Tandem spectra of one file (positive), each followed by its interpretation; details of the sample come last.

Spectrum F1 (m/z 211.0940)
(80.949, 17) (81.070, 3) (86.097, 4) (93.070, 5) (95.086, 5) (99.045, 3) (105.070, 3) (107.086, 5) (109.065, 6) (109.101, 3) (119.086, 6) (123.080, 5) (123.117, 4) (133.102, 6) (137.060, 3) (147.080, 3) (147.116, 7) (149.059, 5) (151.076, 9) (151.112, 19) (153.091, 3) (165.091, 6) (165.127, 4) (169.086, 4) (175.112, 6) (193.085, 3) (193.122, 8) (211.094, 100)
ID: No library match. No confident formula. Mass differences fit H2O to 193.085. By mass alone: 109.101 C8H13+, 99.045 C5H7O2+, 95.086 C7H11+, 81.070 C6H9+. Retention time: 282 s.

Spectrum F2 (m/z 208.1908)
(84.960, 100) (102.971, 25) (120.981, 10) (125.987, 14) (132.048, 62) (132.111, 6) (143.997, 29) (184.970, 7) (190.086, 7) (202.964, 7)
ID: Ion formula probably C10H26NO3+. This spectrum alone may not be enough to confirm it. Some main peaks are unassigned, so the spectrum may be mixed. Retention time: 291 s.

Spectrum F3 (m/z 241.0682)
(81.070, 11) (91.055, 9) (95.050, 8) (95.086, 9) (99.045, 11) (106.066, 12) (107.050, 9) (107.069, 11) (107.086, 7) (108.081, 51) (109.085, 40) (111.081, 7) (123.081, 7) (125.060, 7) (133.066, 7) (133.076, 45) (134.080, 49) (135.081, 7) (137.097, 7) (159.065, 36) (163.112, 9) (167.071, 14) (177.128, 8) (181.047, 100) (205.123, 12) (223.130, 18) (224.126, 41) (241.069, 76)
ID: Ion formula C9H14NaO6+; adduct and structure open. This scan alone may not settle the call. Retention time: 291 s.

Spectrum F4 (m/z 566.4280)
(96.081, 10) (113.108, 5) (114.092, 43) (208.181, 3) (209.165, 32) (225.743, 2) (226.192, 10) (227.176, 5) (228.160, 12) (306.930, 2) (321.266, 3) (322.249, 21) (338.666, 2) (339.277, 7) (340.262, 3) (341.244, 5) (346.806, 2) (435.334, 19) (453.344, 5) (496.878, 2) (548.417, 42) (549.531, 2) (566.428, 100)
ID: Tentatively O=C1CCCCCNC(=O)CCCCCNC(=O)CCCCCNC(=O)CCCCCNC(=O)CCCCCN1 (C30H55N5O5, [M+H]+). Retention time: 292 s.
Ranked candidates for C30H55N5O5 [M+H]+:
- O=C1CCCCCNC(=O)CCCCCNC(=O)CCCCCNC(=O)CCCCCNC(=O)CCCCCN1: 0.58
- not listed: 0.42
Annotated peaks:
- 96.081 C6H10N+
- 113.108 C6H13N2+
- 114.092 C6H12NO+
- 208.181 C12H22N3+
- 209.165 C12H21N2O+
- 226.192 C12H24N3O+
- 227.176 C12H23N2O2+
- 228.160 C12H22NO3+
- 339.277 C18H35N4O2+
- 435.334 C24H43N4O3+
- 566.428 C30H56N5O5+ precursor

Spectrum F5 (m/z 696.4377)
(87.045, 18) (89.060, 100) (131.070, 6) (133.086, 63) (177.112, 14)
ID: [M+NH4]+ of C30H62O16, probably HO-PEG15-OH, OCCOCCOCCOCCOCCOCCOCCOCCOCCOCCOCCOCCOCCOCCOCCO. Retention time: 293 s.
Ranked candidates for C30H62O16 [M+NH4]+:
- HO-PEG15-OH, OCCOCCOCCOCCOCCOCCOCCOCCOCCOCCOCCOCCOCCOCCOCCO: 0.89
- not listed: 0.11
Annotated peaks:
- 87.045 C4H7O2+
- 89.060 C4H9O2+ from *CCOCCO
- 131.070 C6H11O3+
- 133.086 C6H13O3+ from *CCOCCOCCO
- 177.112 C8H17O4+ from *CCOCCOCCOCCO

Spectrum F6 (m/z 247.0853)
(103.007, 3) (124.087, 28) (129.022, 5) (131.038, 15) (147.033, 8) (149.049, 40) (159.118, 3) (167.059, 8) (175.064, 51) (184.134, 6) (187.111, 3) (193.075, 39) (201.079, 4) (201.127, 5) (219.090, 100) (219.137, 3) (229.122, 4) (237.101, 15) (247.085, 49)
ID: Probably not a sample metabolite as such: calcium adduct ion, CaC9H19O5+. Retention time: 293 s.

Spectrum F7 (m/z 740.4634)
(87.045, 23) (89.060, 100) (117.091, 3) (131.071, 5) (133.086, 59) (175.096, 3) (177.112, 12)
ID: [M+NH4]+ of C32H66O17, probably HO-PEG16-OH, OCCOCCOCCOCCOCCOCCOCCOCCOCCOCCOCCOCCOCCOCCOCCOCCO. Retention time: 295 s.
Ranked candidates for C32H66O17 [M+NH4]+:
- HO-PEG16-OH, OCCOCCOCCOCCOCCOCCOCCOCCOCCOCCOCCOCCOCCOCCOCCOCCO: 0.84
- not listed: 0.16
Annotated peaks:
- 87.045 C4H7O2+
- 89.060 C4H9O2+ from *CCOCCO
- 131.071 C6H11O3+
- 133.086 C6H13O3+ from *CCOCCOCCO
- 177.112 C8H17O4+ from *CCOCCOCCOCCO

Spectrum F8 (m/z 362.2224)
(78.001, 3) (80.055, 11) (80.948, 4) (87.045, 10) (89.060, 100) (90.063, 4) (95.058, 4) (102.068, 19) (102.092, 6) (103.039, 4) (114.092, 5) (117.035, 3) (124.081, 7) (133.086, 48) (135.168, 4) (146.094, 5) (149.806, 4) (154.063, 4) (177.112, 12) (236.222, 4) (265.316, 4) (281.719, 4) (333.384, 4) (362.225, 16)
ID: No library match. No confident formula. By mass alone: 133.086 C6H13O3+, 114.092 C6H12NO+, 102.092 C5H12NO+, 89.060 C4H9O2+, 87.045 C4H7O2+. Commonly read as 133.086 (polyethylene glycol unit), 89.060 (polyethylene glycol unit), though other structures fit. Retention time: 298 s.

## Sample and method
Mass spectrometer: Q Exactive
Study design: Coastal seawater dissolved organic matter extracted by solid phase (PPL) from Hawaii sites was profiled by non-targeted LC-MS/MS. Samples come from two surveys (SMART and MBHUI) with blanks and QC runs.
This injection: run type: blank
Title: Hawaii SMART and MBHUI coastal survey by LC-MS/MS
Keywords: DOM, Hawaii, Non-targeted LC-MS/MS
Repository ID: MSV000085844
